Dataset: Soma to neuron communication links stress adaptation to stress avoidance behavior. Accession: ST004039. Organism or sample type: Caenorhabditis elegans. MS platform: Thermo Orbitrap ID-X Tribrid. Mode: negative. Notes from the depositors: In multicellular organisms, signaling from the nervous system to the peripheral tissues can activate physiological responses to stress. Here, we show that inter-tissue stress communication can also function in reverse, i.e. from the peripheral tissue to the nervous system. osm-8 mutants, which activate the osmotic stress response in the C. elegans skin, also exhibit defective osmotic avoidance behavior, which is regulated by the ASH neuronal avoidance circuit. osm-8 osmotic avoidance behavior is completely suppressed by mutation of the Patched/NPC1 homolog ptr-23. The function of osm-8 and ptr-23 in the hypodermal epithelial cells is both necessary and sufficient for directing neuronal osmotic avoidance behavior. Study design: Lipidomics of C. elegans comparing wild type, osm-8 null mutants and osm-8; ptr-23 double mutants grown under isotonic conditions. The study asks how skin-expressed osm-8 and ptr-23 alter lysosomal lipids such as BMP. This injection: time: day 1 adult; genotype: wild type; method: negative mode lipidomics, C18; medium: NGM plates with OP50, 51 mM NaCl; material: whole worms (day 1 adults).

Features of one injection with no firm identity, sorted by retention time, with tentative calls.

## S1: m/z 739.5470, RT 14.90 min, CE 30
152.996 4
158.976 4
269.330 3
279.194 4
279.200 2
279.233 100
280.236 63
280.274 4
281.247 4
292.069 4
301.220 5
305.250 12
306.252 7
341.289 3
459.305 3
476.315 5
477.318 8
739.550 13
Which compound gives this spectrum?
Tentative composition C42H77NO7P-.

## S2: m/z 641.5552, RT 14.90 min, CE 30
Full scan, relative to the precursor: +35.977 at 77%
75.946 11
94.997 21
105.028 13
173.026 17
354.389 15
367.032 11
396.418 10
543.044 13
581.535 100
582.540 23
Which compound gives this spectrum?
Ion formula C38H74NO6-; adduct and structure open. What was isolated is the M+1 isotope of that ion.

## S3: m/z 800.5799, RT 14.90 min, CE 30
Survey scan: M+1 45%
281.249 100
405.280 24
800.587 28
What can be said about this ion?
Ion formula C44H83NO9P-; adduct and structure open. Estimated probability 0.95.
Peak formulas, by exact mass: 281.249: C18H33O2- | 405.280: C28H37O2- | 800.587: C44H83NO9P- (precursor)

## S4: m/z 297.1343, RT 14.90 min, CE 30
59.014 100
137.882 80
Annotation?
Tentative composition C15H21O6-. A better scan would help confirm this. Estimated probability 0.71. The spectrum may be mixed.
Peak formulas, by exact mass: 59.014: C2H3O2-

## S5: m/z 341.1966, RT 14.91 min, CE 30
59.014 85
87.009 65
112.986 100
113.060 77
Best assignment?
Tentative composition C18H29O6-. Estimated probability 0.85. The spectrum may be mixed.
Peak formulas, by exact mass: 59.014: C2H3O2- | 87.009: C3H3O3- | 113.060: C6H9O2-

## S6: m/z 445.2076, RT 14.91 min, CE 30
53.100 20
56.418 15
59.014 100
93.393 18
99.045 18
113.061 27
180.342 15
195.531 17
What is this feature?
Tentative composition C21H33O10-. Estimated probability 0.85. The spectrum may be mixed.
Peak formulas, by exact mass: 59.014: C2H3O2- | 99.045: C5H7O2- | 113.061: C6H9O2-

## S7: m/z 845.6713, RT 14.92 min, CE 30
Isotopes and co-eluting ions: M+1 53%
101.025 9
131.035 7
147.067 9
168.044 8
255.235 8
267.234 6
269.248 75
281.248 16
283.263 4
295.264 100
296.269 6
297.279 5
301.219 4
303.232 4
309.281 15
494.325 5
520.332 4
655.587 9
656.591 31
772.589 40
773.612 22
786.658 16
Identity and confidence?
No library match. No confident formula.

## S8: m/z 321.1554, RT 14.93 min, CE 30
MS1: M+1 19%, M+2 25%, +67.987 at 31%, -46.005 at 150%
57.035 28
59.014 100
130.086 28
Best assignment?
Tentative composition C14H25O8-. Estimated probability 0.85.
Peak formulas, by exact mass: 57.035: C3H5O- | 59.014: C2H3O2-

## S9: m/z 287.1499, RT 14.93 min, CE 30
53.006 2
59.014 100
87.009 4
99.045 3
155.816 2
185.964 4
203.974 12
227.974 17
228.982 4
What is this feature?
Tentative composition C14H23O6-. Estimated probability 0.57. The spectrum may be mixed.
Peak formulas, by exact mass: 59.014: C2H3O2- | 87.009: C3H3O3-

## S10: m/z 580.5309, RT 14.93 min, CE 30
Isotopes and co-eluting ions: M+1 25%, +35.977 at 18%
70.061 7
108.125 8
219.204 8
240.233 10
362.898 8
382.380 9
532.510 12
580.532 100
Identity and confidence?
Tentative composition C36H70NO4-.

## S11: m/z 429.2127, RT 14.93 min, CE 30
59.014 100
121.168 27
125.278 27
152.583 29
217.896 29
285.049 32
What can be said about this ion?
Ion formula C21H33O9-; adduct and structure open. A better scan would help confirm this. Much of the strong signal is not assigned to this ion. The spectrum may be mixed.

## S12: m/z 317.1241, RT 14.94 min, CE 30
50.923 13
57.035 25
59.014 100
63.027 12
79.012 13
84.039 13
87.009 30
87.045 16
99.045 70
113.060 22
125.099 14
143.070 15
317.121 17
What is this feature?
Tentative composition C14H21O8-. Estimated probability 0.57. The spectrum may be mixed.
Peak formulas, by exact mass: 57.035: C3H5O- | 59.014: C2H3O2- | 87.009: C3H3O3- | 87.045: C4H7O2- | 99.045: C5H7O2- | 113.060: C6H9O2- | 143.070: C7H11O3- (C7H10O5 lost) | 317.121: C14H21O8- (precursor)

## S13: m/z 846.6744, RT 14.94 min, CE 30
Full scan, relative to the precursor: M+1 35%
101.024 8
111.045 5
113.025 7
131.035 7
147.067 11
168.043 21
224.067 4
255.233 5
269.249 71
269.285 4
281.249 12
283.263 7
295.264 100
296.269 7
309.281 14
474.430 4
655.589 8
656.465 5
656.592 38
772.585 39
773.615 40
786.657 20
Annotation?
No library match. No confident formula.

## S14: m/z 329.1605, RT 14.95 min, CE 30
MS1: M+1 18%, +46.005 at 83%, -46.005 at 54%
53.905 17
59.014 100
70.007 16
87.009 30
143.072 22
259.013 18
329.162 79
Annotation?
Tentative composition C16H25O7-. A better scan would help confirm this. Estimated probability 0.83.
Peak formulas, by exact mass: 59.014: C2H3O2- | 87.009: C3H3O3- | 143.072: C7H11O3- (C9H14O4 lost) | 329.162: C16H25O7- (precursor)

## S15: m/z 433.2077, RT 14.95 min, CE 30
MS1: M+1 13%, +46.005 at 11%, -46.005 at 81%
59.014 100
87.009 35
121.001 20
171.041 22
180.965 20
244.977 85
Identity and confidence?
Tentative composition C20H33O10-. A better scan would help confirm this. Much of the strong signal is not assigned to this ion.

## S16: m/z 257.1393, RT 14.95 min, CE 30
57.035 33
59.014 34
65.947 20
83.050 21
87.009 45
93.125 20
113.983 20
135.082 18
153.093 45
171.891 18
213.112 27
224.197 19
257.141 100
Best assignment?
Tentative composition C13H21O5-. Estimated probability 0.77. The spectrum may be mixed.
Peak formulas, by exact mass: 57.035: C3H5O- | 59.014: C2H3O2- (C11H18O3 lost) | 83.050: C5H7O- (C8H14O4 lost) | 87.009: C3H3O3- (C10H18O2 lost) | 135.082: C9H11O- (C4H10O4 lost) | 153.093: C9H13O2- (C4H8O3 lost) | 257.141: C13H21O5- (precursor)

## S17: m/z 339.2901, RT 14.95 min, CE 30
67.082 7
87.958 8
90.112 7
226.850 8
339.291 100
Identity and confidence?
Tentative composition C21H39O3-. The spectrum may be mixed.

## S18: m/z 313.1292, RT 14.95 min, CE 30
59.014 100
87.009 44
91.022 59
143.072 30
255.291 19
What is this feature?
Tentative composition C15H21O7-. This ion alone may not settle the call. Estimated probability 0.86. The spectrum may be mixed.
Peak formulas, by exact mass: 59.014: C2H3O2- | 87.009: C3H3O3- | 143.072: C7H11O3- (C8H10O4 lost)

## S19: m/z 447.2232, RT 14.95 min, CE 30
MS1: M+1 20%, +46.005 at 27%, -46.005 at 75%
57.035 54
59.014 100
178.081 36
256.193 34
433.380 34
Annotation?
Tentative composition C21H35O10-. Estimated probability 0.64.
Peak formulas, by exact mass: 57.035: C3H5O- | 59.014: C2H3O2-

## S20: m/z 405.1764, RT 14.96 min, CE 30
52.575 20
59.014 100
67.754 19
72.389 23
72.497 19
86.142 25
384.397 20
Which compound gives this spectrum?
Ion formula C18H29O10-; adduct and structure open. A better scan would help confirm this. Much of the strong signal is not assigned to this ion. The spectrum may be mixed.

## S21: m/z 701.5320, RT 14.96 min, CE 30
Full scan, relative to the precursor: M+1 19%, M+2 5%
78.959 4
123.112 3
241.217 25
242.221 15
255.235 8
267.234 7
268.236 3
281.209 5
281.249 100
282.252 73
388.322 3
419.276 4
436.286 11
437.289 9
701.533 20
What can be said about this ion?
[M-H]- of PE O-34:2, C39H76NO7P. What was isolated is the M+1 isotope of that ion. Estimated probability 0.91.

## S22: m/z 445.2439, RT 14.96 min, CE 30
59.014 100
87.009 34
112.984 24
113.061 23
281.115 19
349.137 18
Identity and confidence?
Tentative composition C22H37O9-. Estimated probability 0.75. The spectrum may be mixed.
Peak formulas, by exact mass: 59.014: C2H3O2- | 87.009: C3H3O3- | 113.061: C6H9O2-
